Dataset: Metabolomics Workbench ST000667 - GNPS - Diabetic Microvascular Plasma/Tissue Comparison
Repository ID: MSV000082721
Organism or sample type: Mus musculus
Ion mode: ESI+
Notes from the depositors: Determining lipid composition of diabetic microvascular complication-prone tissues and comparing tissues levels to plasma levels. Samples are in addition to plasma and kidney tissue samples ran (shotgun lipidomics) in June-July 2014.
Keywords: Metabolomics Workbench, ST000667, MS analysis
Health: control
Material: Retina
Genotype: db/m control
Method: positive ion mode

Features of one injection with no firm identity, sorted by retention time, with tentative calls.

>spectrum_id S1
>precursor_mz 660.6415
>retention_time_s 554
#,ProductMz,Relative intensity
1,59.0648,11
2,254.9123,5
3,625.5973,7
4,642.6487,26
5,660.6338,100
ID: Likely inorganic or metal-containing ion.

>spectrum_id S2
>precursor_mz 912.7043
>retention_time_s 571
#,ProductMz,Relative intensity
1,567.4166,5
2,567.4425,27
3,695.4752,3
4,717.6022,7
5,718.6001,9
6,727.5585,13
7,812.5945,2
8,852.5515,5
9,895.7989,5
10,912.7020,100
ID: Tentative composition C59H94NO6+.
Assigned peaks: 912.7020: precursor; 718.6001: C44H80NO6+; 717.6022: C45H81O6+; 567.4425: C37H59O4+; 567.4166: C40H55O2+

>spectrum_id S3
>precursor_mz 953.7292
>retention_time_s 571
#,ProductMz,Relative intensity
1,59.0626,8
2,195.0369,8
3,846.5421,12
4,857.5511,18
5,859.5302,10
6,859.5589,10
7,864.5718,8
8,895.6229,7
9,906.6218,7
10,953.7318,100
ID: Tentative composition C61H97N2O6+. This ion alone may not settle the call.

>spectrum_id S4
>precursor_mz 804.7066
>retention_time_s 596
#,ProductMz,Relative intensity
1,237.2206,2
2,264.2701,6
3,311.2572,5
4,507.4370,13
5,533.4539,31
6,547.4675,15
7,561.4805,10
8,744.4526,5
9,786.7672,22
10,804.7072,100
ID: Composition C50H94NO6+; not identified further.

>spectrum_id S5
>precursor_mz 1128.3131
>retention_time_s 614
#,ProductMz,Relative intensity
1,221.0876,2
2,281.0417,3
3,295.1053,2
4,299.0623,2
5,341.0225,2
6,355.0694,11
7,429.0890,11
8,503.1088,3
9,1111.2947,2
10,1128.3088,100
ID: Likely siloxane background ion.

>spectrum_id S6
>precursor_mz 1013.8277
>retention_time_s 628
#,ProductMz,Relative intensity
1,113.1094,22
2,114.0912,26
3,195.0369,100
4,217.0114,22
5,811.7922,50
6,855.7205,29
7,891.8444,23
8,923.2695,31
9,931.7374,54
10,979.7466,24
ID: Tentative composition C65H109N2O6+. This ion alone may not settle the call.

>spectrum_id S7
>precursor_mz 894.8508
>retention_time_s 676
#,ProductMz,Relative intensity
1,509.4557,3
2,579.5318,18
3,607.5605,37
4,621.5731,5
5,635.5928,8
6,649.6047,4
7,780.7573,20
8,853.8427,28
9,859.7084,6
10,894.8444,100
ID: Composition C56H112NO6+; not identified further. A better scan would help confirm this.
Assigned peaks: 894.8444: precursor; 780.7573: C53H98NO2+; 635.5928: C41H79O4+; 579.5318: C37H71O4+; 509.4557: C32H61O4+

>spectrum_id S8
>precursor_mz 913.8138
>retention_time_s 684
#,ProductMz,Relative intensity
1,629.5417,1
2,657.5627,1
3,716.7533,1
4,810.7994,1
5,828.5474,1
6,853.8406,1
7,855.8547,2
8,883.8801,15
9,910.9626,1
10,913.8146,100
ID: Composition C57H110NaO6+; not identified further. This ion alone may not settle the call.
